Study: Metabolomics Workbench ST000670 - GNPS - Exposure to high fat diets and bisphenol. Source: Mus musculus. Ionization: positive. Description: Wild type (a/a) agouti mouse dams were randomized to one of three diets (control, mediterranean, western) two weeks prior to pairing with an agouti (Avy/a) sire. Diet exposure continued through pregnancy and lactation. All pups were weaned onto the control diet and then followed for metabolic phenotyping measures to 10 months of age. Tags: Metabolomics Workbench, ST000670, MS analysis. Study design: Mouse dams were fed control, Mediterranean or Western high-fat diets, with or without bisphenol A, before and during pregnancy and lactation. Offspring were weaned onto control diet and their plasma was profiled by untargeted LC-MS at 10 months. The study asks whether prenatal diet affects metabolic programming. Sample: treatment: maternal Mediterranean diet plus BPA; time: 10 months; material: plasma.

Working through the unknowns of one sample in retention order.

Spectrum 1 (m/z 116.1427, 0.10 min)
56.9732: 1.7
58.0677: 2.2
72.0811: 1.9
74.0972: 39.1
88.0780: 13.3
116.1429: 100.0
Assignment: Ion formula probably C7H18N+. Class: Organonitrogen compounds.
Assigned peaks: m/z 72.0811 C4H10N+ (loss of C3H8); m/z 74.0972 C4H12N+ (loss of C3H6); m/z 116.1429 C7H18N+ precursor
Possible structures for C7H17N [M+H]+ (probability): CCCN(CC)CC (0.30); Tuaminoheptane, CCCCCC(C)N (0.06); other (0.64)

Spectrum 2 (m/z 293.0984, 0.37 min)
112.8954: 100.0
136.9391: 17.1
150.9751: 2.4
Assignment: Reads as inorganic or metal-containing ion.

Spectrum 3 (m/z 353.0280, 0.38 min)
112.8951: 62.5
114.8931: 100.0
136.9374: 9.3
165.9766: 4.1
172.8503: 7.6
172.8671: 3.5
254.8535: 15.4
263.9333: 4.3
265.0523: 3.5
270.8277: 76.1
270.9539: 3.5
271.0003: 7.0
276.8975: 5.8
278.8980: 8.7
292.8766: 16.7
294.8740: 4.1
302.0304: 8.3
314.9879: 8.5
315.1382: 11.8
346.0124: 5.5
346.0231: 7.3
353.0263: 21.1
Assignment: Reads as inorganic or metal-containing ion.

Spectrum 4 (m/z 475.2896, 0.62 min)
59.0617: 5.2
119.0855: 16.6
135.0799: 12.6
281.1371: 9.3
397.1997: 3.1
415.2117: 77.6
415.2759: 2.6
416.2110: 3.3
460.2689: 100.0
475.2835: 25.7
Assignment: Fragments with one fitting formula: 119.0855 C9H11+, 59.0617 C2H7N2+. No confident formula. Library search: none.

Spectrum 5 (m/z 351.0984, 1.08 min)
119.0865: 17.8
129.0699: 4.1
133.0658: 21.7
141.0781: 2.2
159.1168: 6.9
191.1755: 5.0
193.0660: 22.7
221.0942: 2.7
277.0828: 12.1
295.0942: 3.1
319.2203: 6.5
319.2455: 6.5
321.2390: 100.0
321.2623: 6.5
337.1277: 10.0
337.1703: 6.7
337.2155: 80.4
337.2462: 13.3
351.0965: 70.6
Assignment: Fragments with one fitting formula: 159.1168 C12H15+, 119.0865 C9H11+. No confident formula. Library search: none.

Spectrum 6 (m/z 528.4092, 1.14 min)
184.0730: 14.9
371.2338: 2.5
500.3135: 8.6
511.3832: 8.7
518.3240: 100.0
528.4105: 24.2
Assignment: Ion formula probably C26H58NO9+. Some main peaks are unassigned, so the spectrum may be mixed.

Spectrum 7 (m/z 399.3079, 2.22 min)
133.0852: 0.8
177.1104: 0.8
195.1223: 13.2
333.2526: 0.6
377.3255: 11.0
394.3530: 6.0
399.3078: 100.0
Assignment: Ion formula probably C21H44NaO5+. This ion alone may not settle the call.

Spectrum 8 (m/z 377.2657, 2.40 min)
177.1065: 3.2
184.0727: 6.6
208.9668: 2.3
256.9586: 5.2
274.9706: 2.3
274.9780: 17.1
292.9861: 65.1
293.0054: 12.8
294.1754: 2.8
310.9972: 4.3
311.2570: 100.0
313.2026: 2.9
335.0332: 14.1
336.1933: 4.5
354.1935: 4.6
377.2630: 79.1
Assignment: Ion formula probably C21H38NaO4+. This ion alone may not settle the call.

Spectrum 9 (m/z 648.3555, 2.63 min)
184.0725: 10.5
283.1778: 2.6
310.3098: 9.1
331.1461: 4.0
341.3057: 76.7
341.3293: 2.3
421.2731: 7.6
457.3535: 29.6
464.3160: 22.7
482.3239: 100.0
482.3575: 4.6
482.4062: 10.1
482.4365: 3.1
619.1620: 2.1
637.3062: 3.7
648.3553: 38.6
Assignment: Ranked ion formulas (unconfirmed): C38H50NO8+ (score 0.22, explains 78%). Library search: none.

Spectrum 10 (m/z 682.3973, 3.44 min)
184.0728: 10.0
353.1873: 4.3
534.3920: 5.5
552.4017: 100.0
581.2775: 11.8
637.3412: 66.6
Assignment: Precursor loses C2H7N to 637.3412. Ranked ion formulas (unconfirmed): C39H56NO9+ (score 0.15, explains 93%). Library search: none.

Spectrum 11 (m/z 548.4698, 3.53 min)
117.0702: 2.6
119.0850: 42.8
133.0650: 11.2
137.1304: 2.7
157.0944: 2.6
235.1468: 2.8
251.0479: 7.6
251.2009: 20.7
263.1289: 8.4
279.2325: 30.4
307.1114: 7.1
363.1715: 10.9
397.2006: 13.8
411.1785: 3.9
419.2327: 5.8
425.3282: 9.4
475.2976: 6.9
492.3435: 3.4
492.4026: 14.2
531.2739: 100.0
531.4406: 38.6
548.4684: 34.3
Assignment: Precursor loses NH3 to 531.4406, C4H8 to 492.4026. No confident formula. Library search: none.

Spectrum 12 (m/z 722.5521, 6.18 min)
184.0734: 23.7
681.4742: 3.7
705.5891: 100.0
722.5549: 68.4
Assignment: The ion is C40H77NNaO8+. This ion alone may not settle the call. Some main peaks are unassigned, so the spectrum may be mixed.

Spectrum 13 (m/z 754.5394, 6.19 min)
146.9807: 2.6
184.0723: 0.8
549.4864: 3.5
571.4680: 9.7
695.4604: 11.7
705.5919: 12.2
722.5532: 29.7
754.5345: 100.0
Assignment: Ion formula probably C40H78NNaO8P+.

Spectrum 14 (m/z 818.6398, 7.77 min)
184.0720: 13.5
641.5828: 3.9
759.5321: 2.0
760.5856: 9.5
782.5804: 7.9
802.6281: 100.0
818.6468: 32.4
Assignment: Ion formula probably C47H90NNaO6P+. This ion alone may not settle the call.

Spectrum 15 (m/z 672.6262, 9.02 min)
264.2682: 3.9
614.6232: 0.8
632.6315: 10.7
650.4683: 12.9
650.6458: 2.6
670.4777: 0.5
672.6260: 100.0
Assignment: The ion is C42H83NNaO3+. This ion alone may not settle the call.

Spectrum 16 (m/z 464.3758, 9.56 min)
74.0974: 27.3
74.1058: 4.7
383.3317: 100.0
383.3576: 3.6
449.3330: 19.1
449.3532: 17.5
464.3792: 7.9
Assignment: Fragments with one fitting formula: 74.0974 C4H12N+. Ranked ion formulas (unconfirmed): C28H50NO4+ (score 0.47, explains 73%). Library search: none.

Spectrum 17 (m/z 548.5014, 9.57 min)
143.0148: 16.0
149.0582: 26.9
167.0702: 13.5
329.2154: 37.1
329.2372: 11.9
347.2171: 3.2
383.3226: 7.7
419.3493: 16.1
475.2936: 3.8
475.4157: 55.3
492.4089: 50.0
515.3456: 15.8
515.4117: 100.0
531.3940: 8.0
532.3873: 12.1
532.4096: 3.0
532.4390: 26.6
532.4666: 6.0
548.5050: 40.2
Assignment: The ion is C35H66NO3+. A better scan would help confirm this. Some main peaks are unassigned, so the spectrum may be mixed.

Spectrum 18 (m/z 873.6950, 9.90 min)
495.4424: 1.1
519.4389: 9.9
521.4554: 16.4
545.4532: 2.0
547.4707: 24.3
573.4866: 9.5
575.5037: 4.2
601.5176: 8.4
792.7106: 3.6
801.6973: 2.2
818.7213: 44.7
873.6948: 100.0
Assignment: Ion formula probably C55H94NaO6+.

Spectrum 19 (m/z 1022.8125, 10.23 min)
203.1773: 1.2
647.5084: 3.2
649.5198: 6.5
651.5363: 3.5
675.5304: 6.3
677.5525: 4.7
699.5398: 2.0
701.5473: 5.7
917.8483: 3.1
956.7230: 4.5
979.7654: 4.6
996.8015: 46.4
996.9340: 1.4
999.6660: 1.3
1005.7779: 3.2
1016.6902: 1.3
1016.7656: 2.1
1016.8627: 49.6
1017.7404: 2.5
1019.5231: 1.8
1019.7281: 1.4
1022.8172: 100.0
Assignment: Ion formula probably C67H108NO6+. A better scan would help confirm this.
Assigned peaks: m/z 647.5084 C43H67O4+; m/z 649.5198 C43H69O4+; m/z 651.5363 C43H71O4+; m/z 675.5304 C45H71O4+; m/z 677.5525 C45H73O4+; m/z 699.5398 C47H71O4+; m/z 701.5473 C47H73O4+; m/z 996.8015 C65H106NO6+ (loss of C2H2); m/z 1022.8172 C67H108NO6+ precursor

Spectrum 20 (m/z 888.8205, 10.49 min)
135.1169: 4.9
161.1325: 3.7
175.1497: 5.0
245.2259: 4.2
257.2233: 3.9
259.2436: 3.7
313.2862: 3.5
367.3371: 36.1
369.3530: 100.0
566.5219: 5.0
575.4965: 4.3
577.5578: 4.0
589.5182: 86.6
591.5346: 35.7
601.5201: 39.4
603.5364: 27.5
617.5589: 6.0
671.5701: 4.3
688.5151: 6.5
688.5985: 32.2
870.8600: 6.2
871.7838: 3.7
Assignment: Ion formula probably C57H107O6+.

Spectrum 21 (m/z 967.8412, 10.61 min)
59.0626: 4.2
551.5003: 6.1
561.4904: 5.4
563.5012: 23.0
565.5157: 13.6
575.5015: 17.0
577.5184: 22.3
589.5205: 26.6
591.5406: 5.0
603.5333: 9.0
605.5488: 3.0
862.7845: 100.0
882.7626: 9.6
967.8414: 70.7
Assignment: Ion formula probably C61H111N2O6+. This ion alone may not settle the call.
Assigned peaks: m/z 551.5003 C35H67O4+; m/z 565.5157 C36H69O4+; m/z 589.5205 C38H69O4+; m/z 591.5406 C37H71N2O3+; m/z 862.7845 C54H104NO6+; m/z 882.7626 C60H100NO3+ (loss of CH11NO3); m/z 967.8414 C61H111N2O6+ precursor

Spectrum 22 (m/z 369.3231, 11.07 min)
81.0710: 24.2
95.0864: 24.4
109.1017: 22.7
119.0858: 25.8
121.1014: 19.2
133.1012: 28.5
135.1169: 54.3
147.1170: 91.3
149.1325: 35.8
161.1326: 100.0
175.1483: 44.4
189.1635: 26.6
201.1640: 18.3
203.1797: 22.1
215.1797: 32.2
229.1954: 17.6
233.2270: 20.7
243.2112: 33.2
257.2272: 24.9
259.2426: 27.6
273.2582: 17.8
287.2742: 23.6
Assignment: Fragments with one fitting formula: 161.1326 C12H17+, 149.1325 C11H17+, 147.1170 C11H15+, 135.1169 C10H15+, 133.1012 C10H13+, 121.1014 C9H13+, 119.0858 C9H11+, 109.1017 C8H13+, 95.0864 C7H11+, 81.0710 C6H9+. No confident formula. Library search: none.

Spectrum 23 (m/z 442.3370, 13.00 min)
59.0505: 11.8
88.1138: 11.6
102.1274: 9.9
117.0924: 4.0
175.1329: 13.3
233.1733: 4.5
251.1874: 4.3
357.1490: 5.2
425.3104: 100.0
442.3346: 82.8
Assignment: [M+NH4]+ of C21H44O8; probably PPG (7), CC(O)COC(C)COC(C)COC(C)COC(C)COC(C)COC(C)CO or a near isomer. Class: Organooxygen compounds.
Assigned peaks: m/z 59.0505 C3H7O+; m/z 175.1329 C9H19O3+; m/z 233.1733 C12H25O4+; m/z 251.1874 C12H27O5+; m/z 425.3104 C21H45O8+ (loss of NH3); m/z 442.3346 C21H48NO8+ precursor
Possible structures for C21H44O8 [M+NH4]+ (probability): PPG (7), CC(O)COC(C)COC(C)COC(C)COC(C)COC(C)COC(C)CO (0.20); CC(O)COCC(C)OCC(C)OCC(C)OCC(C)OCC(C)OCC(C)O (0.07); OCCCOCCCOCCCOCCCOCCCOCCCOCCCO (0.06); other (0.67)

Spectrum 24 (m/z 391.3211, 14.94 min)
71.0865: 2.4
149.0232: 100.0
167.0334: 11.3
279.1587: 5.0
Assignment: Likely formula C25H42O3 ([M+H]+, ion C25H43O3+).
